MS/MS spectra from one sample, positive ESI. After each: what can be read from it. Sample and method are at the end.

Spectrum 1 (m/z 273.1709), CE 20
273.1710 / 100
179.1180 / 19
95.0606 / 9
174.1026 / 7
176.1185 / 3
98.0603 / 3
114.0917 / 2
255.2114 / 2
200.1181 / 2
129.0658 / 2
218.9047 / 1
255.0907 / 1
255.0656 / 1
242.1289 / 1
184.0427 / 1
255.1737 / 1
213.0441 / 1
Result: Candidate ion formulas, none certain: C15H21N4O+ (score 0.30, explains 62%). Fragments with one fitting formula: 174.1026 C10H12N3+, 114.0917 C6H12NO+, 98.0603 C5H8NO+, 95.0606 C5H7N2+.

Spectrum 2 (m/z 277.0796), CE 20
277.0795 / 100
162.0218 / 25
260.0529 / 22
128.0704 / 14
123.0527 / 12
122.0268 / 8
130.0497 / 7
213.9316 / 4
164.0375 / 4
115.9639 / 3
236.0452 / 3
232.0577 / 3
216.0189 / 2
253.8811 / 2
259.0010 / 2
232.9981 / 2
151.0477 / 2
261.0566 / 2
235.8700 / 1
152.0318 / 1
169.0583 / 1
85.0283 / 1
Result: Precursor loses NH3 to 260.0529, CH3NO to 232.0577. Fragments with one fitting formula: 130.0497 C5H8NO3+, 128.0704 C6H10NO2+, 85.0283 C4H5O2+.

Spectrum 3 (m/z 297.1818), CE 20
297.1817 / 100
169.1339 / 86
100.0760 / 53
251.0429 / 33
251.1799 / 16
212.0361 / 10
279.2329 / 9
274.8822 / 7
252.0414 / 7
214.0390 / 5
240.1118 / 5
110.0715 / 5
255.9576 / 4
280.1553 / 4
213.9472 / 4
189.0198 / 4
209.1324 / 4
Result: Fragments with one fitting formula: 169.1339 C9H17N2O+, 110.0715 C5H8N3+, 100.0760 C5H10NO+.

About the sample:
Study organism: Homo sapiens
Project: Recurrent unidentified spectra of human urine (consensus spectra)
